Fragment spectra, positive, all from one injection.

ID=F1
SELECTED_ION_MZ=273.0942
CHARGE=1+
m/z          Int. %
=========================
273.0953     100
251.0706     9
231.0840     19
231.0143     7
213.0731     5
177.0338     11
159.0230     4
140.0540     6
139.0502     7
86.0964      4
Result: Likely calcium adduct ion: CaC10H21N2O2S+. Observed at 0.6 min.

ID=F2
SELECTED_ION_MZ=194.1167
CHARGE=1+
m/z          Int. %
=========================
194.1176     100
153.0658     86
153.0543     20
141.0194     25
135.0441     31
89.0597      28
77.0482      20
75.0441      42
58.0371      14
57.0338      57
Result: Ion formula probably C11H16NO2+. A better scan would help confirm this. Observed at 0.6 min.

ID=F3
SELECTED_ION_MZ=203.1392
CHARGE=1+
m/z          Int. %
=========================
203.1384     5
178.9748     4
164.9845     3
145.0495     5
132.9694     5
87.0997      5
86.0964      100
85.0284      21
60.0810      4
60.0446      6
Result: Ion formula probably C9H19N2O3+. A better scan would help confirm this. Observed at 0.6 min.
Annotated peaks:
  60.0446: C2H6NO+
  85.0284: C4H5O2+
  86.0964: C5H12N+
  203.1384: C9H19N2O3+ (precursor)

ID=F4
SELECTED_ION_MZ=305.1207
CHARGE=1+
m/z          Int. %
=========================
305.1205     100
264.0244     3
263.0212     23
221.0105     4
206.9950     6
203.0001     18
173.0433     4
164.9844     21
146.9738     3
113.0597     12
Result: Likely calcium adduct ion: CaC11H25N2O3S+. Observed at 0.7 min.

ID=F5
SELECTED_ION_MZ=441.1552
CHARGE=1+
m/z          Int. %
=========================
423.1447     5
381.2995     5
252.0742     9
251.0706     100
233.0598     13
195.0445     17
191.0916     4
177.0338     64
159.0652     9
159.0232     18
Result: Small ions: 159.0652 C7H11O4+. Observed at 0.7 min.

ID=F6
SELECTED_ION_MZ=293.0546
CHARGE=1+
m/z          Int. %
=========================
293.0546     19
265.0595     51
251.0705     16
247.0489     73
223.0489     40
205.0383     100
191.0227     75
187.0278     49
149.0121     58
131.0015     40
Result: Losses from the precursor: CO to 265.0595, CH2O2 to 247.0489, C6H10O5 to 131.0015. Observed at 0.7 min.

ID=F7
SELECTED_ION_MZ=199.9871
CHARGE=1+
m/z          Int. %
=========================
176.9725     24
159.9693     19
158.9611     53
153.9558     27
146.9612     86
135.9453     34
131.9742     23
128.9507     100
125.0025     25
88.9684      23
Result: Reads as inorganic or metal-containing ion. Observed at 0.7 min.

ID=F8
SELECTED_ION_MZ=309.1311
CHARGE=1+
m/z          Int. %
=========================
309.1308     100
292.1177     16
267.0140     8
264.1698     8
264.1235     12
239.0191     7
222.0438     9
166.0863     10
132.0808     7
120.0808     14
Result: Small ions: 132.0808 C9H10N+, 120.0808 C8H10N+. Observed at 0.7 min.

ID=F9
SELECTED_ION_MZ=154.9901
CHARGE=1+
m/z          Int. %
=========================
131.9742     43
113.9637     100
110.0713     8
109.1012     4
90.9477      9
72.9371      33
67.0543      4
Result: Reads as inorganic or metal-containing ion. Observed at 0.7 min.

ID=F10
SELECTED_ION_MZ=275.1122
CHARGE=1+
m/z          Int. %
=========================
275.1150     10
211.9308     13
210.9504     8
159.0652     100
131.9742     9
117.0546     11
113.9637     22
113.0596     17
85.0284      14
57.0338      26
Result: Losses from the precursor: C6H10O5 to 113.0596. Small ions: 117.0546 C5H9O3+, 113.0596 C6H9O2+, 85.0284 C4H5O2+, 57.0338 C3H5O+. Candidate ion formulas, none certain: C12H19O7+ (score 0.39, explains 58%). Observed at 0.7 min.

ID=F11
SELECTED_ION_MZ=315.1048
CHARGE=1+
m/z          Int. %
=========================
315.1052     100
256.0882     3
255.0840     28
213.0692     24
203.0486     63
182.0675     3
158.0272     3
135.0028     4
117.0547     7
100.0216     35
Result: Ion formula C12H20NaO8+; adduct and structure open. A better scan would help confirm this. Observed at 0.8 min.

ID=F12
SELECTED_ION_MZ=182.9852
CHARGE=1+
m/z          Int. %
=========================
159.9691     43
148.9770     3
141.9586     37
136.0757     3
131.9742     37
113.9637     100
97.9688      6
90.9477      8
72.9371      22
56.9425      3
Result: Reads as inorganic or metal-containing ion. Observed at 0.8 min.

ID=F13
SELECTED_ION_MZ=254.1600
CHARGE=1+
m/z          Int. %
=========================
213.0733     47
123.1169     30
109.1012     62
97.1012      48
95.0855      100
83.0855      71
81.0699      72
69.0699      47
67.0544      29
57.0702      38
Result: Ion formula probably C10H24NO6+. This spectrum alone may not be enough to confirm it. Observed at 0.8 min.
Annotated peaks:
  57.0702: C4H9+
  67.0544: C5H7+
  69.0699: C5H9+
  81.0699: C6H9+
  83.0855: C6H11+
  95.0855: C7H11+
  97.1012: C7H13+
  109.1012: C8H13+
  123.1169: C9H15+

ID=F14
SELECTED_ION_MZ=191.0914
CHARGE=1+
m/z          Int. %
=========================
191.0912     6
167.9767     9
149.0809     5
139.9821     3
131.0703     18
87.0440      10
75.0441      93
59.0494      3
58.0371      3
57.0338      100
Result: Ion C8H15O5+, likely [M+H]+ of C8H14O5; structure open. Observed at 0.8 min.
Annotated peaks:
  57.0338: C3H5O+
  75.0441: C3H7O2+
  87.0440: C4H7O2+
  131.0703: C6H11O3+
  149.0809: C6H13O4+
  191.0912: C8H15O5+ (precursor)

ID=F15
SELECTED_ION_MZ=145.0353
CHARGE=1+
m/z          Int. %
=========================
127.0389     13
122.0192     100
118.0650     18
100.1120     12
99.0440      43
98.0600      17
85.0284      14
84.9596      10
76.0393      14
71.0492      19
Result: Small ions: 99.0440 C5H7O2+, 85.0284 C4H5O2+, 76.0393 C2H6NO2+, 71.0492 C4H7O+. Observed at 0.8 min.

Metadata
Sample origin: Baboon
Acquired on: Q Exactive
Preparation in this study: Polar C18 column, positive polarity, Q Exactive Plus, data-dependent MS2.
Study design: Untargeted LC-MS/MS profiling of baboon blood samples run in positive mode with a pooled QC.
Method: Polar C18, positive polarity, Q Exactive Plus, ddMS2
Material: blood
Study: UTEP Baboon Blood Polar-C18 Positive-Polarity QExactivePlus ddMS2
